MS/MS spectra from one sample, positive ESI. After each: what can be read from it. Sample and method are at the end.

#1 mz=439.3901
strong (>30%): 380.3163 [C23H42NO3+ (loss of C3H9N)] 439.3900 [C26H51N2O3+ precursor]
medium (5-30%): 265.2540 [C18H33O+] 336.3276 [C22H42NO+] 381.3211
weak (<5%): 149.1319 [C11H17+]
What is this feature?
Tentative composition C26H51N2O3+. Retention 7.5 min.

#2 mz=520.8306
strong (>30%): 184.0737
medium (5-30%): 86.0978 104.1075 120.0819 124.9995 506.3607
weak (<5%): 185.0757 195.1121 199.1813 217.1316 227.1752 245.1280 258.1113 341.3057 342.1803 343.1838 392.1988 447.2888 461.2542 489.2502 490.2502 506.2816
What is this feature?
Low-mass fragments fit 120.0819 C8H10N+, 104.1075 C5H14NO+. Often a marker: 104.1075 (choline); isomers are possible. No confident formula. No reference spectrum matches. Retention 7.6 min.

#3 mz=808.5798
strong (>30%): 184.0739
medium (5-30%): 146.9827 [C2H5NaO4P+] 185.0784 808.5756 [C44H84NNaO8P+ precursor]
weak (<5%): 86.0981 125.0002 496.3316 603.5390 604.5338 625.5181 626.5214 650.4419 690.4684 691.4749 749.5087 [C41H75NaO8P+ (loss of C3H9N)] 750.5090 754.5409 772.5558 790.5596 791.5533 792.5544
Annotation?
Tentative composition C44H84NNaO8P+. Another ion of the same compound would help confirm this. Retention 8.0 min.

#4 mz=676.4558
strong (>30%): 184.0732 [C5H15NO4P+]
medium (5-30%): 575.5043 576.5034 577.5165
weak (<5%): 121.1032 339.2196 348.2884 478.3332
What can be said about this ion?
C35H67NO9P+; most likely C35H66NO9P as [M+H]+. No structure assigned. Class: Glycerophospholipids. This scan alone may not settle the call. Retention 8.2 min.

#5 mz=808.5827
strong (>30%): 146.9819 [C2H5NaO4P+] 625.5175 749.5091 [C41H75NaO8P+ (loss of C3H9N)] 808.5825 [C44H84NNaO8P+ precursor]
medium (5-30%): 184.0729 603.5347 604.5387 626.5198 750.5124 751.5169
weak (<5%): 86.0971 [C5H12N+] 147.9853 164.9926 [C2H7NaO5P+] 263.2370 267.2670 465.2372 [C23H39NaO6P+] 502.3286 524.3112 605.5444 627.5255 747.4956 806.5615
Annotation?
C44H84NNaO8P+; most likely C44H84NO8P as [M+Na]+. No structure assigned. Class: Glycerophospholipids. Retention 8.6 min.

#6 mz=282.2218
strong (>30%): 134.0967 [C9H12N+] 282.2217 [C20H28N+ precursor]
medium (5-30%): 135.1019 210.1272 211.1351
weak (<5%): 212.1409
Which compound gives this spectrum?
C20H28N+; most likely C20H27N as [M+H]+. No structure assigned. Class: Benzene and substituted derivatives. This scan alone may not settle the call. Retention 8.8 min.
Chance of each structure for C20H27N [M+H]+: N-phenyl-4-(2,4,4-trimethylpentan-2-yl)aniline, CC(C)(C)CC(C)(C)c1ccc(Nc2ccccc2)cc1 0.29; DBDPA, CC(C)(C)c1ccc(Nc2ccc(C(C)(C)C)cc2)cc1 0.03; something else 0.68

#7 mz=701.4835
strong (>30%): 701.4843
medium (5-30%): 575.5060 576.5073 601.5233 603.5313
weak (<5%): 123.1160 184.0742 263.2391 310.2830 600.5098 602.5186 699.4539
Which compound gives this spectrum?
Tentative composition C36H70NaO11+. Another ion of the same compound would help confirm this. Retention 9.0 min.

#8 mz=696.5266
strong (>30%): 309.2795 [C20H37O2+]
medium (5-30%): 263.2343 310.2819 337.2785 575.5059 577.5193 597.4928 599.5033 600.5089 601.5201 602.5244
weak (<5%): 133.0882 311.2737 [C23H35+] 576.5129 598.4906
Identity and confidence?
[M+NH4]+ of C36H70O11; a weak lead is CCCCCCCCC=CCCCCCCCC(=O)OCCOCCOCCOCCOCCOCCOCCOCCOCCO or something close to it. Class: Fatty Acyls. This scan alone may not settle the call. Retention 9.0 min.
Chance of each structure for C36H70O11 [M+NH4]+: CCCCCCCCC=CCCCCCCCC(=O)OCCOCCOCCOCCOCCOCCOCCOCCOCCO 0.60; something else 0.40

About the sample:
Source given for the study: food metagenome
MS platform: maXis
Method: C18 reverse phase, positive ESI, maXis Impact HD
Material: food
Extract: ethanol-water
Dataset: GFOP - Food - Plate1-26;28
Accession: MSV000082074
